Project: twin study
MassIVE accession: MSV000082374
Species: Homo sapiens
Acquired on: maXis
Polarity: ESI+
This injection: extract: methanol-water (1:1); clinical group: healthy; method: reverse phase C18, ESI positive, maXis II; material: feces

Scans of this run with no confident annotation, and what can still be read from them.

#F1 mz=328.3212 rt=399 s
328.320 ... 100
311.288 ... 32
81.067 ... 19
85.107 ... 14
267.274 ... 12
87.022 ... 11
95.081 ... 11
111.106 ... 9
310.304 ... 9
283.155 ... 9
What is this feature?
Ion formula C20H42NO2+; adduct and structure open.

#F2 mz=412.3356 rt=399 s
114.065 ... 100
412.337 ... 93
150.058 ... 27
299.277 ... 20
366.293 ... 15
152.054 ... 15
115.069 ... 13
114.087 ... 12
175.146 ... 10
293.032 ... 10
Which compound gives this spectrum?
Mass differences fit C2H6O to 366.293. Fragments with one fitting formula: 114.065 C4H8N3O+.

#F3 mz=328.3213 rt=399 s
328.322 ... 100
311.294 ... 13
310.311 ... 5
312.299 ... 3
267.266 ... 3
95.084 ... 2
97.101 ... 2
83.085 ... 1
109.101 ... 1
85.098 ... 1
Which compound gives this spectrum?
Mass differences fit NH3 to 311.294. Fragments with one fitting formula: 97.101 C7H13+, 83.085 C6H11+.

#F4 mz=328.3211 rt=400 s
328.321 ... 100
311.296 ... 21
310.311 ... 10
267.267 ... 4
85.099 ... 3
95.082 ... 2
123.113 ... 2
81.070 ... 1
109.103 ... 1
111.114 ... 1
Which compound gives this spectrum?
Ion formula C20H42NO2+; adduct and structure open.

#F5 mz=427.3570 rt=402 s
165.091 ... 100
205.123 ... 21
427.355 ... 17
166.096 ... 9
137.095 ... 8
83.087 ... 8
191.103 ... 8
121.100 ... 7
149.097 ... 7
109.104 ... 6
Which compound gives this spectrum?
Likely formula C29H46O2 ([M+H]+, ion C29H47O2+). Class: Prenol lipids.
Assigned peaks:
  121.100: C9H13+
  137.095: C9H13O+
  165.091: C10H13O2+
  427.355: C29H47O2+ precursor
Chance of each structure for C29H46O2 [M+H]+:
  CC(C)=CCCC(C)=CCCC(C)CCCC1(C)CCc2c(C)c(O)c(C)c(C)c2O1, p=0.15
  Cc1c(C)c2c(c(C)c1O)CCC(C)(CCCC(C)CC=CC(C)C=CCC(C)C)O2, p=0.04
  none of these, p=0.81

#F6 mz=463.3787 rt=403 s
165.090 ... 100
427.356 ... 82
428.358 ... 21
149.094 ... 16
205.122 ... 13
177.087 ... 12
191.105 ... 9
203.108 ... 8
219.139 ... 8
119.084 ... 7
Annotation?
Ion formula C29H51O4+; adduct and structure open. This scan alone may not settle the call.
Assigned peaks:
  119.084: C9H11+
  165.090: C10H13O2+
  205.122: C13H17O2+
  427.356: C29H47O2+ (2 H2O lost)
Chance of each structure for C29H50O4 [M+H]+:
  Alpha-Tocospiro A, CC(=O)C1(O)C(C)=C(C)C(=O)C12CCC(C)(CCCC(C)CCCC(C)CCCC(C)C)O2, p=0.12
  Cc1c(C)c2c(c(C)c1O)CCC(C)(CCCC(C)CC(O)CC(C)CCCC(C)(C)O)O2, p=0.03
  CC1=C(C)C(=O)C(CCC(C)(O)CCCC(C)CCCC(C)CCCC(C)CO)=C(C)C1=O, p=0.03
  none of these, p=0.82

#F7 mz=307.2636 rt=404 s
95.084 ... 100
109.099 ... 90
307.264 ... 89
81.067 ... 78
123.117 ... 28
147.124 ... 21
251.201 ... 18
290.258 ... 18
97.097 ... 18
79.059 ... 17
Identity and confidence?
Mass differences fit C4H8 to 251.201.

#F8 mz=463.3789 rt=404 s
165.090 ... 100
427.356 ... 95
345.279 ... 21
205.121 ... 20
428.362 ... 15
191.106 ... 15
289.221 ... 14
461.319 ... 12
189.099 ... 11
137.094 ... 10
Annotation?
Likely formula C29H50O4 ([M+H]+, ion C29H51O4+). Class: Prenol lipids.
Assigned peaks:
  137.094: C9H13O+
  165.090: C10H13O2+
  191.106: C12H15O2+
  205.121: C13H17O2+
  427.356: C29H47O2+ (2 H2O lost)

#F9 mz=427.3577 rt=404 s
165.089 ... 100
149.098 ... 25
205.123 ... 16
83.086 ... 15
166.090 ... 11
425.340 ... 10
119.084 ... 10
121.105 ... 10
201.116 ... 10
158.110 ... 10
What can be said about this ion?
Likely formula C29H46O2 ([M+H]+, ion C29H47O2+). Class: Prenol lipids.
Assigned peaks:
  83.086: C6H11+
  119.084: C9H11+
  165.089: C10H13O2+
Chance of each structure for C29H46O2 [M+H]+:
  CC(C)=CCCC(C)=CCCC(C)CCCC1(C)CCc2c(C)c(O)c(C)c(C)c2O1, p=0.14
  C=CC(C(C)CCC=C(C)CCCC(C)C)C1(C)CCc2c(C)c(O)c(C)c(C)c2O1, p=0.04
  Cc1c(C)c2c(c(C)c1O)CCC(C)(CCCC(C)CC=CC(C)C=CCC(C)C)O2, p=0.03
  CC(C)=CCCC(C)CCCC(C)=CCCC1(C)CCc2c(C)c(O)c(C)c(C)c2O1 (in silico), p=0.03
  none of these, p=0.76

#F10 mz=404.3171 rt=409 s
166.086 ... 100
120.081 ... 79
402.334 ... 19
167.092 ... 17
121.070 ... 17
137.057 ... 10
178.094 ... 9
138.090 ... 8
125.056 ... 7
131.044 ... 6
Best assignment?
Best ion formula, uncertain: C25H42NO3+. This scan alone may not settle the call.
Assigned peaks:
  120.081: C8H10N+
  138.090: C8H12NO+
  166.086: C9H12NO2+
Chance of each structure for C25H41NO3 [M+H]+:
  Phe-C16:0, CCCCCCCCCCCCCCCC(=O)NC(Cc1ccccc1)C(=O)O, p=0.14
  none of these, p=0.86

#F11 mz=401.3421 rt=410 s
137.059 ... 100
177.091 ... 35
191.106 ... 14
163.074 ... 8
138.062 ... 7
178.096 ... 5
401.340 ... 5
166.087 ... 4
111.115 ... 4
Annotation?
Likely formula C27H44O2 ([M+H]+, ion C27H45O2+). This scan alone may not settle the call.
Assigned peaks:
  137.059: C8H9O2+
  163.074: C10H11O2+
  177.091: C11H13O2+
  191.106: C12H15O2+
  401.340: C27H45O2+ precursor
Chance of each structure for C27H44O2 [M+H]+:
  CC(=CCCC(C)CCCC1(C)CCc2cc(O)cc(C)c2O1)CCCC(C)C, p=0.16
  2,8-dimethyl-2-(4,8,12-trimethyltridecyl)chromen-6-ol, Cc1cc(O)cc2c1OC(C)(CCCC(C)CCCC(C)CCCC(C)C)C=C2, p=0.16
  CC(=CCCC1(C)CCc2cc(O)cc(C)c2O1)CCCC(C)CCCC(C)C, p=0.08
  CC(C)=CCCC(C)CCCC(C)CCCC1(C)CCc2cc(O)cc(C)c2O1, p=0.05
  2,8-dimethyl-2-(2,8,12-trimethyltridecyl)chromen-6-ol, Cc1cc(O)cc2c1OC(C)(CC(C)CCCCCC(C)CCCC(C)C)C=C2, p=0.04
  none of these, p=0.51

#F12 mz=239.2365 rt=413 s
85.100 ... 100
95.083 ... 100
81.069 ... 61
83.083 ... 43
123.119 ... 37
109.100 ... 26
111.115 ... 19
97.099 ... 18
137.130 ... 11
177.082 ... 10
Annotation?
Ion formula C16H31O+; adduct and structure open. This scan alone may not settle the call. Some main peaks are unassigned, so the spectrum may be mixed.

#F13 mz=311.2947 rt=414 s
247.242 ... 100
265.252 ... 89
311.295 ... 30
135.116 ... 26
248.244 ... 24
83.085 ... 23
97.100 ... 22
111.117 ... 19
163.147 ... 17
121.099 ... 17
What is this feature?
Ion formula C20H39O2+; adduct and structure open. This scan alone may not settle the call.
Assigned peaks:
  83.085: C6H11+
  97.100: C7H13+
  111.117: C8H15+
  135.116: C10H15+ (C10H24O2 lost)
  163.147: C12H19+ (C8H20O2 lost)
  265.252: C18H33O+ (C2H6O lost)
  311.295: C20H39O2+ precursor

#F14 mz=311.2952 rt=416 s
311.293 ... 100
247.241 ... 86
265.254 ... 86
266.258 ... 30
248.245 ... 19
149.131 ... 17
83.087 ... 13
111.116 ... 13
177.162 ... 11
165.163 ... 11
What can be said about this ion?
A weak lead: FA 18:1 ethyl ester, C20H38O2, [M+H]+.

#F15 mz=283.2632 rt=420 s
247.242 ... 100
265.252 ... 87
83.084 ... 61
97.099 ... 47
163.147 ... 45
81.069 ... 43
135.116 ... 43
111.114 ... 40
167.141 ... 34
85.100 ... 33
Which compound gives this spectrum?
Ion formula C18H35O2+; adduct and structure open. This scan alone may not settle the call.
